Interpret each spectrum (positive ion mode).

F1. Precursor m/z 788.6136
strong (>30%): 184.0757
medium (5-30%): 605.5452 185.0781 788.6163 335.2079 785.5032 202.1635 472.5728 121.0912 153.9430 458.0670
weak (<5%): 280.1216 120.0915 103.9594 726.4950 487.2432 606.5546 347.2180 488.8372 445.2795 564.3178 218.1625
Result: Likely formula C44H86NO8P ([M+H]+, ion C44H87NO8P+). Class: Glycerophospholipids. tR 516 s.
Peaks: 184.0757 C12H10NO+ | 788.6163 precursor

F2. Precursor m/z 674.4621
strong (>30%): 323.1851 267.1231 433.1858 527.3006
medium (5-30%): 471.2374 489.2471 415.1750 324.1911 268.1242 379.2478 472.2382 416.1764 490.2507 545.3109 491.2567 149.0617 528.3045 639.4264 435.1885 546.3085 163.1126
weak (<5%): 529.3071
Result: [M+NH4]+ of C39H60O8, probably CC(C)(C)c1cc(CCC(=O)OCC(CO)(CO)COC(=O)CCc2cc(C(C)(C)C)c(O)c(C(C)(C)C)c2)cc(C(C)(C)C)c1O. tR 517 s.
Structure candidates for C39H60O8 [M+NH4]+, most likely first: CC(C)(C)c1cc(CCC(=O)OCC(CO)(CO)COC(=O)CCc2cc(C(C)(C)C)c(O)c(C(C)(C)C)c2)cc(C(C)(C)C)c1O, p=0.77 | none of these, p=0.23
Peaks: 163.1126 C11H15O+ | 267.1231 C14H19O5+ | 323.1851 C18H27O5+ | 379.2478 C22H35O5+ | 433.1858 C23H29O8+ | 489.2471 C27H37O8+ | 545.3109 C31H45O8+ | 546.3085 C30H44NO8+ | 639.4264 C39H59O7+

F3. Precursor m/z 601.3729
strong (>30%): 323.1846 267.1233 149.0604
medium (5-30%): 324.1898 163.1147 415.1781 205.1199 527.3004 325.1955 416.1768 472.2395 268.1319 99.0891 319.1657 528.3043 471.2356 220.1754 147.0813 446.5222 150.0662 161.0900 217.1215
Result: Ion formula probably C35H53O8+. tR 517 s.

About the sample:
Organism: Mus musculus
Acquired on: maXis
This injection: a blank or control run
Material: duodenum tissue
Method: C18 reverse phase, ESI positive, maXis impact HD
Extract: methanol-water (7:3)
Title: GF vs. SPF Mouse Duodenum
